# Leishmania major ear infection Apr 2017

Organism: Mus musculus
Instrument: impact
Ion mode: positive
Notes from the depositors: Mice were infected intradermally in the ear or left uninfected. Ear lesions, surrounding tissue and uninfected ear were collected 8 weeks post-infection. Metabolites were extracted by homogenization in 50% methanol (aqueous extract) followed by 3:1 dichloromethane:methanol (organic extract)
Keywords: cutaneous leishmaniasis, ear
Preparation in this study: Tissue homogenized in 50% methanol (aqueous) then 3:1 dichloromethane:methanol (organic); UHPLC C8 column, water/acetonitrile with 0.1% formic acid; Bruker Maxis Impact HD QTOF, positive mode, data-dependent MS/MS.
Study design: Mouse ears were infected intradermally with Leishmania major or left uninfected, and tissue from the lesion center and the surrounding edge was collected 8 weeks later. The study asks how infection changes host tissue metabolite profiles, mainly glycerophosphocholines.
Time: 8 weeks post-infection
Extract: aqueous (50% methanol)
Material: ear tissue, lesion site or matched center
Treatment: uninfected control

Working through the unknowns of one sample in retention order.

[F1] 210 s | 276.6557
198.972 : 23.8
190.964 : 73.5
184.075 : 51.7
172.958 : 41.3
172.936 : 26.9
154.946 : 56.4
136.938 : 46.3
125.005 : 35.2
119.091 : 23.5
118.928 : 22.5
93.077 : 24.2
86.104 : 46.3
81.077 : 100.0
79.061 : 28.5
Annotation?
Reads as inorganic or metal-containing ion. This scan alone may not settle the call.

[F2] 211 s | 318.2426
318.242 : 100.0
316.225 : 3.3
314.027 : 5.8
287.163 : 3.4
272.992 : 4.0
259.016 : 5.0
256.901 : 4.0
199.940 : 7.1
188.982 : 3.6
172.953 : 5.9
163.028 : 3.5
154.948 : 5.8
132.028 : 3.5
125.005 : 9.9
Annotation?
Tentative composition C20H32NO2+.

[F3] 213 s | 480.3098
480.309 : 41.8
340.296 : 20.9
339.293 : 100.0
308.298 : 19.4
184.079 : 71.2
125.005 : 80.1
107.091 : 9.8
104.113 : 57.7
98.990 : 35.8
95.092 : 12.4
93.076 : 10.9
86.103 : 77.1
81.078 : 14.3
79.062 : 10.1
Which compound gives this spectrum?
Tentative composition C23H47NO7P+. Some main peaks are unassigned, so the spectrum may be mixed.

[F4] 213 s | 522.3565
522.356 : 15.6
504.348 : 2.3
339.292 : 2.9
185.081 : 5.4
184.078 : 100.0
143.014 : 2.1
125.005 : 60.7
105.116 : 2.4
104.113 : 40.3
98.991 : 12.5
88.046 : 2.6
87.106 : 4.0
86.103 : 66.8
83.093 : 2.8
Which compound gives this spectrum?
Ion formula C26H53NO7P+; adduct and structure open. Some main peaks are unassigned, so the spectrum may be mixed.

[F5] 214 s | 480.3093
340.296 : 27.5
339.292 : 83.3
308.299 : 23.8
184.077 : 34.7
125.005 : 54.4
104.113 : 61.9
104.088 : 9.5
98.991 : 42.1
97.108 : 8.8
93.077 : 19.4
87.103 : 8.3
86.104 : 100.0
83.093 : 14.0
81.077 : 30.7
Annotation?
Ion formula C23H47NO7P+; adduct and structure open. Some main peaks are unassigned, so the spectrum may be mixed.

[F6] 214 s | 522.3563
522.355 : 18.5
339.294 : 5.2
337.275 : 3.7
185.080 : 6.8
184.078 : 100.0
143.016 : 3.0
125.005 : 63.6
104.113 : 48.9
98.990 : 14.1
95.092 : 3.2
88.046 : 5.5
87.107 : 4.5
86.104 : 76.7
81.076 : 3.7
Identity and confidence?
Ion formula C26H53NO7P+; adduct and structure open. Some main peaks are unassigned, so the spectrum may be mixed.

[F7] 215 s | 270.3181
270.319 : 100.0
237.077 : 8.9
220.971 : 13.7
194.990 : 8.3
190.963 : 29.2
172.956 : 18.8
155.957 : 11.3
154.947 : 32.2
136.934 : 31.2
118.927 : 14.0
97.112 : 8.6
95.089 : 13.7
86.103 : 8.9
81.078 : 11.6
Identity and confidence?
Tentative composition C18H40N+. Possibly formed in the source. Some main peaks are unassigned, so the spectrum may be mixed.

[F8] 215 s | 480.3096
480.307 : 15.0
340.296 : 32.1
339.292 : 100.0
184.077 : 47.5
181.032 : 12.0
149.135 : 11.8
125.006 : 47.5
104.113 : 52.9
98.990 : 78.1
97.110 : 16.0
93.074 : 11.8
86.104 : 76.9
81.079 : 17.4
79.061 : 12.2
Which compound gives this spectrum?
Ion formula C23H47NO7P+; adduct and structure open. Some main peaks are unassigned, so the spectrum may be mixed.
